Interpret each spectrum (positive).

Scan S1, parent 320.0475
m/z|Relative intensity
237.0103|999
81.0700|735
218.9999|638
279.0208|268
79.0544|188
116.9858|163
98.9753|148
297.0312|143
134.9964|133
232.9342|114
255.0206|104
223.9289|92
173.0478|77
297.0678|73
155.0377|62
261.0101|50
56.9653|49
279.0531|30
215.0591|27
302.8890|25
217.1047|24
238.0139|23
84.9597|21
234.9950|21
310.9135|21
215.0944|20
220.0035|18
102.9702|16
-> Low-mass fragments fit 81.0700 C6H9+, 79.0544 C6H7+. tR 2.2 min.

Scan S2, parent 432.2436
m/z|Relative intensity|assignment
89.0597|999|C4H9O2+
103.0389|657|C4H7O3+
133.0858|574|
87.0441|291|C4H7O2+
159.0652|191|C7H11O4+
177.1121|121|
57.0339|102|C3H5O+
397.2064|87|C17H33O10+ (loss of H2O + NH3)
101.0596|86|C5H9O2+
131.0702|83|C6H11O3+
147.0651|61|C6H11O4+
175.0964|55|C8H15O4+
415.2542|53|
235.1178|45|C10H19O6+ (loss of C7H19NO5)
203.0912|40|
59.0495|39|
323.1693|34|
107.0701|33|
75.0443|31|
207.1224|31|
177.0762|29|
191.0914|27|
103.0752|27|
163.0967|27|
379.1951|24|
119.0703|19|
121.0858|18|
221.1016|18|
-> Tentative composition C17H38NO11+. Confidence 0.69. tR 2.3 min.
Chance of each structure for C17H34O11 [M+NH4]+: O=C(O)OCCOCCOCCOCCOCCOCCOCCOCCO (0.49); other (0.51)

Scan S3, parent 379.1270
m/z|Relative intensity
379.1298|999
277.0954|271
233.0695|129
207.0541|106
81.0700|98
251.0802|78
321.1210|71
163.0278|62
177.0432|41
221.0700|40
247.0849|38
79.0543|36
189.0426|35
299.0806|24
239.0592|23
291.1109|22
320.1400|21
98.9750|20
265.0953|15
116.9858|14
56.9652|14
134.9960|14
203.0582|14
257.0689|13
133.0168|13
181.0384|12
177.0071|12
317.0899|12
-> Likely metal adduct ion. Confidence 0.53. tR 2.2 min.

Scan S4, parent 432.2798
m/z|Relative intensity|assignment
89.0597|999|C4H9O2+ (*CCOCCO)
133.0859|586|
87.0441|309|C4H7O2+
177.1120|151|
415.2540|109|C18H39O10+ (loss of NH3)
103.0389|100|C4H7O3+
175.0966|60|C8H15O4+
131.0705|53|C6H11O3+
159.0647|30|
283.1743|28|
221.1377|27|
107.0702|24|
386.0302|24|
90.0631|24|
134.0893|21|
404.0401|19|
113.0595|19|
351.2025|17|
115.0391|16|
397.2071|16|
73.0287|15|
416.2576|14|
-> [M+NH4]+ of C18H38O10, probably Nonaethylene glycol, OCCOCCOCCOCCOCCOCCOCCOCCOCCO. Likely class: Organooxygen compounds. Confidence 0.86. tR 2.3 min.
Chance of each structure for C18H38O10 [M+NH4]+: Nonaethylene glycol, OCCOCCOCCOCCOCCOCCOCCOCCOCCO (0.86); other (0.14)

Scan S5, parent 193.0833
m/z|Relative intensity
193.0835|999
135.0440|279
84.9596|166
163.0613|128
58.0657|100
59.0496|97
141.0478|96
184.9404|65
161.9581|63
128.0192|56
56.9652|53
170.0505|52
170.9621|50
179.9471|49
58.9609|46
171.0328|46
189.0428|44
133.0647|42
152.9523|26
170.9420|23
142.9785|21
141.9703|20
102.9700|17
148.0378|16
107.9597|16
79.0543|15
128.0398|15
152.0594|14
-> The ion is C9H14NaO3+. This ion alone may not settle the call. tR 2.2 min.

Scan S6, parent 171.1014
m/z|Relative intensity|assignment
111.0804|999|C7H11O+ (loss of C2H4O2)
125.0960|851|C8H13O+ (loss of CH2O2)
88.9526|561|
107.0855|321|C8H11+ (loss of CH2O2 + H2O)
83.0856|300|C6H11+ (loss of C3H4O3)
93.0698|289|C7H9+ (loss of C2H6O3)
69.0701|220|C5H9+ (loss of C4H6O3)
84.9597|219|
153.0910|198|C9H13O2+ (loss of H2O)
55.0547|167|C4H7+ (loss of C5H8O3)
106.9631|117|
89.0709|87|
148.9769|79|
124.9737|58|
72.0446|55|
112.0836|53|
102.9702|50|
126.0995|43|
56.9652|40|
130.9662|37|
147.9900|32|
167.9672|30|
87.0441|30|
171.1017|27|precursor
120.9805|24|
79.0545|23|
108.0887|21|
81.0699|20|
-> Likely formula C9H14O3 ([M+H]+, ion C9H15O3+). Confidence 0.78. tR 2.3 min.

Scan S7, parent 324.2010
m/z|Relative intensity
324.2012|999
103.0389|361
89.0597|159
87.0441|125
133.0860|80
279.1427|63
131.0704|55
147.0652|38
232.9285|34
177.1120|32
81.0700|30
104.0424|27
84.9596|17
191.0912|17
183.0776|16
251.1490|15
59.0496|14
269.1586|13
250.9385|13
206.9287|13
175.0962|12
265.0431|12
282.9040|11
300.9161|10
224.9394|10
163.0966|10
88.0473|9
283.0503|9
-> Losses from the precursor: C2H7N to 279.1427. Low-mass fragments fit 147.0652 C6H11O4+, 131.0704 C6H11O3+, 103.0389 C4H7O3+, 89.0597 C4H9O2+, 87.0441 C4H7O2+, 81.0700 C6H9+. Possible markers: 89.0597 (polyethylene glycol unit). Candidate ion formulas, none certain: C14H30NO7+ (71% of fragment height). tR 2.3 min.

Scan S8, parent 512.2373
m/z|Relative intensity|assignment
89.0597|999|C4H9O2+ (*CCOCCO)
133.0858|713|
415.2537|494|C18H39O10+ (*OCCOCCOCCOCCOCCOCCOCCOCCOCCO)
177.1120|170|
432.2795|92|
87.0440|64|C4H7O2+
416.2567|47|
221.1384|38|
90.0628|29|
327.2012|27|
447.3456|23|
371.2278|20|
134.0888|19|
131.0702|19|
107.0702|18|
283.1754|11|
239.1482|10|
-> [M+NH4]+ of C18H38O13S, probably O=S(=O)(O)OCCOCCOCCOCCOCCOCCOCCOCCOCCO. Likely class: Organic sulfuric acids and derivatives. Confidence 0.72. tR 2.3 min.
Chance of each structure for C18H38O13S [M+NH4]+: O=S(=O)(O)OCCOCCOCCOCCOCCOCCOCCOCCOCCO (0.72); other (0.28)

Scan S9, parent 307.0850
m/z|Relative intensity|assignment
307.0852|999|precursor
204.0437|369|C6H10N3O3S+ (loss of C7H5N)
124.0869|294|C6H10N3+ (*Nc1nc(C)cc(C)n1)
184.0062|230|C7H6NO3S+ (*S(=O)(=O)c1ccc(NC=O)cc1)
241.1082|134|C13H13N4O+ (loss of H2O2S)
123.0790|102|C6H9N3+•
136.0392|93|C7H6NO2+ (loss of C6H9N3OS)
148.0504|80|C7H6N3O+ (loss of C6H9NO2S)
120.0442|66|C7H6NO+ (*c1ccc(NC=O)cc1)
93.0334|44|C6H5O+
138.0547|35|C7H8NO2+ (loss of C6H7N3OS)
65.0389|32|C5H5+
122.0713|25|C6H8N3+ (*Nc1nc(C)cc(C)n1)
108.0443|24|C6H6NO+ (loss of C7H9N3O2S)
73.0287|13|
232.9285|12|
213.1135|12|
87.0441|12|
96.0682|10|
205.0459|10|
250.9388|10|
125.0902|10|
95.0603|10|
186.0324|9|
125.0708|9|
81.0699|9|
242.1118|9|
84.9598|8|
-> [M+H]+ of C13H14N4O3S, probably Cc1cc(C)nc(NS(=O)(=O)c2ccc(NC=O)cc2)n1. Likely class: Benzene and substituted derivatives. Confidence 0.73. tR 2.3 min.
Chance of each structure for C13H14N4O3S [M+H]+: Cc1cc(C)nc(NS(=O)(=O)c2ccc(NC=O)cc2)n1 (0.73); other (0.27)

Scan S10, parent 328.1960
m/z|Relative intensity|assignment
89.0597|999|C4H9O2+ (*CCOCCO)
73.0286|597|C3H5O2+
133.0859|583|
283.1746|401|C12H27O7+ (loss of CH3NO)
177.1121|158|
311.1694|64|C13H27O8+ (loss of NH3)
205.1071|43|
195.1226|36|
284.1783|34|
87.0441|33|
239.1490|27|
90.0628|24|
134.0892|23|
107.0702|20|
117.0545|17|
151.0964|13|
74.0321|11|
293.1581|11|
-> [M+NH4]+ of C13H26O8, probably O=COCCOCCOCCOCCOCCOCCO. Likely class: Carboxylic acids and derivatives. Confidence 0.75. tR 2.3 min.
Chance of each structure for C13H26O8 [M+NH4]+: O=COCCOCCOCCOCCOCCOCCO (0.75); other (0.25)

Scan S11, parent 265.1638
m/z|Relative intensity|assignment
89.0597|999|C4H9O2+ (loss of C8H16O4)
115.0753|402|C6H11O2+ (loss of C6H14O4)
133.0857|232|
228.0148|231|
84.9597|230|
73.0286|198|C3H5O2+ (loss of C9H20O4)
237.0201|120|
177.1124|63|
87.0440|58|C4H7O2+ (loss of C8H18O4)
81.0700|39|
79.0542|34|
230.9296|32|
219.0086|31|
107.0701|20|
232.9305|20|
102.9701|19|
223.9302|19|
98.9751|18|
243.0541|17|
229.0127|17|
159.1022|17|
71.0493|17|
189.0070|16|
56.9652|13|
242.9211|13|
261.9153|12|
242.0113|11|
237.9081|10|
-> Tentative composition C12H25O6+. This ion alone may not settle the call. Confidence 0.56. tR 2.3 min.

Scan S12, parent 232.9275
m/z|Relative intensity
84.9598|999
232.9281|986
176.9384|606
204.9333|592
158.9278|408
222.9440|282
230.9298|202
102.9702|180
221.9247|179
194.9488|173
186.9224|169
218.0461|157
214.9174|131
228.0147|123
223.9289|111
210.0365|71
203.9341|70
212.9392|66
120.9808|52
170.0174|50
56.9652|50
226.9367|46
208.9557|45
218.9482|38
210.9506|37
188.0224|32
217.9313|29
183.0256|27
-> Likely inorganic or metal-containing ion. Confidence 0.80. tR 2.3 min.

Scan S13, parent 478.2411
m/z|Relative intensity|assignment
89.0597|999|C4H9O2+
461.2144|683|C18H38O11P+ (loss of NH3)
135.0204|661|C4H8O3P+
133.0858|528|
109.0050|396|C2H6O3P+
179.0467|269|C6H12O4P+
153.0309|166|C4H10O4P+
177.1121|122|
301.0721|115|
199.1300|98|
87.0442|84|C4H7O2+
223.0732|71|C8H16O5P+
447.3478|60|
462.2196|57|
267.0982|48|
241.0842|44|C8H18O6P+
335.0491|44|
197.0569|43|C6H14O5P+
302.0771|39|
81.0699|24|
124.9995|23|
417.1865|23|
285.1100|21|
311.1249|19|
329.1357|19|
279.0905|18|
141.0909|17|
107.0703|17|
-> Tentative composition C18H41NO11P+. This ion alone may not settle the call. Confidence 0.59. tR 2.4 min.

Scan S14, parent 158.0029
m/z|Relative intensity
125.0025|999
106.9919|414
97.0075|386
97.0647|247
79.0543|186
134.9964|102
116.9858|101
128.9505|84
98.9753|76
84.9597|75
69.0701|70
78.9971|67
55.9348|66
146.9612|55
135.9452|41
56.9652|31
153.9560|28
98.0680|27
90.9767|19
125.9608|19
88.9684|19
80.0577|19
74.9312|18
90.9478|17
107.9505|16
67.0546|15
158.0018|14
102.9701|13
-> Not annotated. tR 2.3 min.

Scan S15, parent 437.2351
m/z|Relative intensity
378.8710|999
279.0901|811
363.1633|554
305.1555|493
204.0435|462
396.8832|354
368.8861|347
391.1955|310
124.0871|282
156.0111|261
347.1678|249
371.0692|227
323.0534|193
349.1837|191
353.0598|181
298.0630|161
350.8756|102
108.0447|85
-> Low-mass fragments fit 124.0871 C6H10N3+, 108.0447 C6H6NO+. tR 2.3 min.

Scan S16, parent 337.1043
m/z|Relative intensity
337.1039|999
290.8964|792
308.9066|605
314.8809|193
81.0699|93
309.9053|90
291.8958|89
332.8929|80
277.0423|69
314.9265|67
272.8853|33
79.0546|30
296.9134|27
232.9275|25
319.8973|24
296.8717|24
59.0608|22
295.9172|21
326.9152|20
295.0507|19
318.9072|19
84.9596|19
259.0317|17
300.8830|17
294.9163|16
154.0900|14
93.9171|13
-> The ion is C18H18NaO5+. This ion alone may not settle the call. Much of the strong signal is not assigned to this ion. tR 2.3 min.

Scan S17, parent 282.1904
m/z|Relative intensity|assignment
89.0597|999|C4H9O2+ (loss of C8H19NO4)
133.0859|376|
282.1906|322|precursor
177.1121|240|
87.0441|35|
206.0387|30|
259.0516|29|
265.1641|22|
124.0869|21|
107.0703|20|
90.0629|20|
241.0410|16|
158.0067|14|
232.9281|13|
108.0443|12|
178.1154|11|
131.0703|11|
-> [M+NH4]+ of C12H24O6, probably 18-Crown-6, C1COCCOCCOCCOCCOCCO1. Likely class: Organooxygen compounds. Confidence 0.79. tR 2.2 min.
Chance of each structure for C12H24O6 [M+NH4]+: 18-Crown-6, C1COCCOCCOCCOCCOCCO1 (0.79); other (0.21)

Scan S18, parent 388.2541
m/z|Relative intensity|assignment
89.0597|999|C4H9O2+ (*CCOCCO)
133.0859|655|
327.2009|310|C14H31O8+ (*OCCOCCOCCOCCOCCOCCOCCO)
177.1121|164|
87.0441|31|
239.1487|30|
283.1744|29|
221.1383|25|
328.2045|25|
90.0630|25|
371.2279|24|
134.0892|24|
103.0389|21|
107.0702|19|
364.9097|14|
346.8991|13|
131.0703|12|
-> [M+NH4]+ of C16H34O9, probably Octaethylene glycol, OCCOCCOCCOCCOCCOCCOCCOCCO. Likely class: Organooxygen compounds. Confidence 0.88. tR 2.2 min.
Chance of each structure for C16H34O9 [M+NH4]+: Octaethylene glycol, OCCOCCOCCOCCOCCOCCOCCOCCO (0.88); other (0.12)

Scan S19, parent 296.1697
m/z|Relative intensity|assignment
103.0389|999|C4H7O3+ (loss of C8H19NO4)
89.0597|531|C4H9O2+
87.0441|383|C4H7O2+
131.0703|296|C6H11O3+ (loss of C6H15NO4)
232.9281|219|
279.1432|215|C12H23O7+ (loss of NH3)
133.0858|175|
250.9384|135|
175.0966|135|C8H15O4+ (loss of C4H11NO3)
147.0651|121|C6H11O4+ (loss of C6H15NO3)
177.1121|121|
296.1699|112|precursor
269.1591|87|C11H25O7+ (loss of HCN)
191.0914|85|C8H15O5+ (loss of C4H11NO2)
251.1487|78|C11H23O6+ (loss of CH3NO)
103.0753|66|C5H11O2+ (loss of C7H15NO5)
59.0496|57|C3H7O+
163.0965|55|C7H15O4+ (loss of C5H11NO3)
84.9597|51|
204.9333|49|
254.9115|44|
81.0700|44|C6H9+
165.1123|41|C7H17O4+ (loss of C5H9NO3)
214.9173|34|
176.9378|30|
79.0544|27|
158.9278|25|
104.0423|21|
-> [M+NH4]+ of C12H22O7; best candidate, uncertain: 1,4,7,10,13,16-hexaoxacyclooctadecan-2-one, O=C1COCCOCCOCCOCCOCCO1. Confidence 0.64. tR 2.2 min.
Chance of each structure for C12H22O7 [M+NH4]+: 1,4,7,10,13,16-hexaoxacyclooctadecan-2-one, O=C1COCCOCCOCCOCCOCCO1 (0.64); other (0.36)

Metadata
Acquired on: Q Exactive
Study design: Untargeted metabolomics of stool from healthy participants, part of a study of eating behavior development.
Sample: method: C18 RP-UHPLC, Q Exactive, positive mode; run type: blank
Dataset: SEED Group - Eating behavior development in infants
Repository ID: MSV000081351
